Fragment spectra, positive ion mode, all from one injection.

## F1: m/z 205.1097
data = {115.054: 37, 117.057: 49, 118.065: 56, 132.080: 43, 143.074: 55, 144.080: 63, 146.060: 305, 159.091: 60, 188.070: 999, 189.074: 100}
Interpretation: Reads as calcium adduct ion (CaC6H19N3O2+). A better scan would help confirm this. Observed at 1.0 min.

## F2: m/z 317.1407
data = {149.057: (81, "C9H9O2+"), 167.072: 66, 171.099: (999, "C9H15O3+"), 194.057: 80, 197.081: (103, "C10H13O4+"), 209.082: (113, "C11H13O4+"), 227.092: (106, "C11H15O5+ (C7H6 lost)"), 251.095: 64, 263.092: (143, "C14H15O5+ (C4H6 lost)"), 281.101: 108}
Interpretation: Likely formula C18H20O5 ([M+H]+, ion C18H21O5+). A better scan would help confirm this. Observed at 2.2 min.

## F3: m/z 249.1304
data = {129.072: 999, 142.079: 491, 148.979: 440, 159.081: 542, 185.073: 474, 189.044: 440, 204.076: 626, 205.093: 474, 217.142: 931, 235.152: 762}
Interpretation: Tentative composition C11H21O6+. A better scan would help confirm this. Observed at 2.7 min.

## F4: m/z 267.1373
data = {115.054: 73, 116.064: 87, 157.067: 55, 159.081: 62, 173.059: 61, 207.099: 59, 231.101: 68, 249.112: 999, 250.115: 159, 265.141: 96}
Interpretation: Likely metal adduct ion. Observed at 2.7 min.

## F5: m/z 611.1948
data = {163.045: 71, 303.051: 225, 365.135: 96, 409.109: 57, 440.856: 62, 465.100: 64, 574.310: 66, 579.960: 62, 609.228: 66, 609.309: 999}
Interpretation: Ion formula C28H35O15+; adduct and structure open. A better scan would help confirm this. Some main peaks are unassigned, so the spectrum may be mixed. Observed at 2.8 min.

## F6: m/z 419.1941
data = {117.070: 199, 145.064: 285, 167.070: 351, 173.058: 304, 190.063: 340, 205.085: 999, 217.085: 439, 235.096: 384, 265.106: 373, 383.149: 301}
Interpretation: Likely metal adduct ion. Observed at 3.0 min.

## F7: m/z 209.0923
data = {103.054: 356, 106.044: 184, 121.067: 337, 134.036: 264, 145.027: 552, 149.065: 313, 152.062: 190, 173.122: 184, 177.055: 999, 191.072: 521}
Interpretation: Tentative composition C10H13N2O3+. A better scan would help confirm this. Observed at 3.1 min.

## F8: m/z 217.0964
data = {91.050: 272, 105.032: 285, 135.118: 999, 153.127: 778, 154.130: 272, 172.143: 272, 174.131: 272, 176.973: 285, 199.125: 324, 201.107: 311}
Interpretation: Tentative composition C10H14N2NaO2+. This ion alone may not settle the call. Observed at 3.9 min.

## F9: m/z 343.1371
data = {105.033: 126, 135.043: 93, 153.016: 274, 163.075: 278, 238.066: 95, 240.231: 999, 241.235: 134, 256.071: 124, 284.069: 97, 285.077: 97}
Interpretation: Likely metal adduct ion. Observed at 4.7 min.

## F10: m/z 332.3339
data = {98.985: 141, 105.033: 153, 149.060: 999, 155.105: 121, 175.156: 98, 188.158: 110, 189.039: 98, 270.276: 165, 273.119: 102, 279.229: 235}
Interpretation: Tentative composition C23H42N+. A better scan would help confirm this. Observed at 4.9 min.

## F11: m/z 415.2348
data = {101.059: (94, "C5H9O2+"), 107.086: (90, "C8H11+"), 119.085: (999, "C9H11+"), 120.087: 105, 135.083: 188, 220.180: 138, 229.145: 119, 285.135: (185, "C20H17N2+"), 323.182: 134, 399.242: 105}
Interpretation: Tentative composition C27H31N2O2+. A better scan would help confirm this. Observed at 5.0 min.

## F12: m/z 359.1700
data = {78.048: 97, 105.033: (699, "C7H5O+"), 120.056: 85, 130.073: 89, 135.086: 85, 149.061: (999, "C9H9O2+"), 163.075: (878, "C10H11O2+"), 209.121: 97, 223.209: 89, 343.245: 133}
Interpretation: Tentative composition C17H27O8+. This ion alone may not settle the call. Observed at 5.4 min.

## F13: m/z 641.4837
data = {133.086: (77, "C6H13O3+"), 177.113: (61, "C8H17O4+"), 221.140: 33, 227.201: (999, "C14H27O2+"), 228.204: 176, 229.204: 35, 271.227: 28, 359.282: 38, 360.282: 24, 365.137: 187}
Interpretation: Tentative composition C33H69O11+. Observed at 6.3 min.
Possible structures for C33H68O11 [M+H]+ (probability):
  CCCCCCCCCCOCCOCCOCCOCCOCCOCCOCCOCCOCCOCCOC(C)C, p=21%
  C13-Alcohol-10-ethoxylate, CCCCCCCCCCCCCOCCOCCOCCOCCOCCOCCOCCOCCOCCOCCO, p=9%
  something else, p=70%

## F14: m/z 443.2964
data = {147.041: 38, 177.113: (73, "C8H17O4+"), 195.122: (165, "C8H19O5+"), 227.941: 30, 229.213: (32, "C14H29O2+"), 323.289: 40, 340.199: 32, 363.310: (261, "C20H43O5+ (C2HNaO2 lost)"), 364.313: 85, 443.298: (999, "C22H44NaO7+ precursor")}
Interpretation: Tentatively CCCCCCCCCCCC(=O)OCCOCCOCCOCCOCCO or a related isomer (C22H44O7, [M+Na]+). This ion alone may not settle the call. Observed at 6.4 min.

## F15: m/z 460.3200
data = {124.990: 91, 149.025: 94, 177.114: 120, 195.124: 138, 277.199: (94, "C14H29O5+"), 283.212: 102, 363.309: (999, "C20H43O5+ (C2H4NNaO2 lost)"), 364.314: 261, 365.320: 120, 441.326: 193}
Interpretation: Tentative composition C22H47NNaO7+. This ion alone may not settle the call. Observed at 6.4 min.

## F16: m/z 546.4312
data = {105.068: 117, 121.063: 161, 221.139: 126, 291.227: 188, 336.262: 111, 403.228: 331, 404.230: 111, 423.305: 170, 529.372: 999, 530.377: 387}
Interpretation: Tentative composition C30H60NO7+. A better scan would help confirm this. Some main peaks are unassigned, so the spectrum may be mixed. Observed at 6.5 min.

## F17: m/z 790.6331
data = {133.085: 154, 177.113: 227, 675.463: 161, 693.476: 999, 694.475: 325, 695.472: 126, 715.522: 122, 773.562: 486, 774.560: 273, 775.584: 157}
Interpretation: Tentative composition C44H89NO8P+. Observed at 6.7 min.

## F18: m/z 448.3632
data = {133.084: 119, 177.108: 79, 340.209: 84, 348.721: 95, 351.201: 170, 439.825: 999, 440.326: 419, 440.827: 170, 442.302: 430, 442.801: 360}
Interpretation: Tentative composition C24H50NO6+. This ion alone may not settle the call. Some main peaks are unassigned, so the spectrum may be mixed. Observed at 6.9 min.

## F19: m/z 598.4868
data = {133.086: 204, 177.111: 157, 221.138: 94, 255.232: (999, "C16H31O2+"), 256.235: 256, 271.264: (73, "C17H35O2+"), 309.280: (151, "C20H37O2+"), 415.257: 90, 581.424: 337, 582.428: 157}
Interpretation: Tentative composition C31H68NO9+. Observed at 7.0 min.
Possible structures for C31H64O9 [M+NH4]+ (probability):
  CCCCCCCCCCCCCOCCOCCOCCOCCOCCOCCOCCOCCOCC, p=36%
  CCCCCCCCCCCCCCCOCCOCCOCCOCCOCCOCCOCCOCCO, p=7%
  something else, p=57%

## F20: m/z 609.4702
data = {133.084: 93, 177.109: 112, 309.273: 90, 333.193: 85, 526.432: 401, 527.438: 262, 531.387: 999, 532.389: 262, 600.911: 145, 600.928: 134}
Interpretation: Tentative composition C34H66NaO7+. This ion alone may not settle the call. Observed at 7.1 min.

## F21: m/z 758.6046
data = {147.116: (67, "C11H15+"), 283.262: (999, "C18H35O2+"), 284.269: 228, 285.274: 70, 295.690: 65, 741.531: 140, 744.546: 78, 755.523: 88, 756.032: 228, 756.536: 158}
Interpretation: A weak lead: PE 38:0, C43H86NO8P, [M+H-H2O]+. A better scan would help confirm this. Observed at 7.5 min.

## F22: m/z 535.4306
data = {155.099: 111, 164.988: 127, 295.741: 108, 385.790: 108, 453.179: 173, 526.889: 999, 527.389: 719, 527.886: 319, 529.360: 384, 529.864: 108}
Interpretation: Tentative composition C28H59N2O7+. This ion alone may not settle the call. Some main peaks are unassigned, so the spectrum may be mixed. Observed at 7.7 min.

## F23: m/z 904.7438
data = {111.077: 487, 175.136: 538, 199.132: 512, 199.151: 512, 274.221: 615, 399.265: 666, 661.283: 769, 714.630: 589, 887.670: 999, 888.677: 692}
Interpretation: Tentative composition C58H98NO6+. Observed at 7.8 min.

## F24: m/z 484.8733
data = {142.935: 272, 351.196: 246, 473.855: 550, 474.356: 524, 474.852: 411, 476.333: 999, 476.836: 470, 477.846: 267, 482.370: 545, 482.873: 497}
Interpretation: Likely inorganic or metal-containing ion. A better scan would help confirm this. Observed at 7.9 min.

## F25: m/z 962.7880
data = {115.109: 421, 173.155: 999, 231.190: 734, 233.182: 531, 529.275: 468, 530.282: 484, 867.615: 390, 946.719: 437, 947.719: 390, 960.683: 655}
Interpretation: Tentative composition C54H108NO12+. This ion alone may not settle the call. Observed at 8.0 min.

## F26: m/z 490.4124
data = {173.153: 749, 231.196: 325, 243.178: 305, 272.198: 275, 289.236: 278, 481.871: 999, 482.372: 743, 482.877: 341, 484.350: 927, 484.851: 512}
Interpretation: Tentative composition C27H56NO6+. A better scan would help confirm this. Some main peaks are unassigned, so the spectrum may be mixed. Observed at 8.1 min.

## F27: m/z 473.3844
data = {115.110: (203, "C7H15O+"), 117.090: (179, "C6H13O2+"), 173.153: (340, "C10H21O2+"), 175.132: (384, "C9H19O3+"), 203.161: (110, "C11H23O3+"), 231.194: (144, "C13H27O3+"), 233.171: (268, "C12H25O4+"), 292.218: 124, 466.356: 110, 471.365: 999}
Interpretation: Tentative composition C27H53O6+. Observed at 8.1 min.

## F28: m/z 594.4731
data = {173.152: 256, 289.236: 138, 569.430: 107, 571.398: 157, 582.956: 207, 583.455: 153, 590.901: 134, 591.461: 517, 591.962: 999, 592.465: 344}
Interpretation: Tentative composition C35H64NO6+. Some main peaks are unassigned, so the spectrum may be mixed. Observed at 8.7 min.

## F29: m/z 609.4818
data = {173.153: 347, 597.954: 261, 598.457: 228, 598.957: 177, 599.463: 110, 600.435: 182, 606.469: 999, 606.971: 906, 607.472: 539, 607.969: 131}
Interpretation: Tentative composition C35H65N2O6+. This ion alone may not settle the call. Observed at 8.8 min.

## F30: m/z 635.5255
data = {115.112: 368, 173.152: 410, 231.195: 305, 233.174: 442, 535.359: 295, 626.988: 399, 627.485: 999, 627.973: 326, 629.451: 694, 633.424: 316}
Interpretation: Tentative composition C39H71O6+. A better scan would help confirm this. Observed at 9.0 min.

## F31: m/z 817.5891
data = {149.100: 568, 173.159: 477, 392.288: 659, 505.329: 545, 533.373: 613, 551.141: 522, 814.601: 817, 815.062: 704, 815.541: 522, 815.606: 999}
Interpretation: Tentative composition C44H82NO12+. What was isolated is the M+1 isotope of that ion. Observed at 9.1 min.

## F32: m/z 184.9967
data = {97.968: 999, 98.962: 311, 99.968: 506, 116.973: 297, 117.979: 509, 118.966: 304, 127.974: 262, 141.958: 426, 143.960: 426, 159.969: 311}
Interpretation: Likely inorganic or metal-containing ion. Observed at 9.9 min.

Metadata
Organism: Homo sapiens
Instrument: maXis
Study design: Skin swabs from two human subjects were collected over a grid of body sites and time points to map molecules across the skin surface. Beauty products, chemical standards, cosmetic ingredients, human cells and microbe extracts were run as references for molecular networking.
Material: skin swab
Study: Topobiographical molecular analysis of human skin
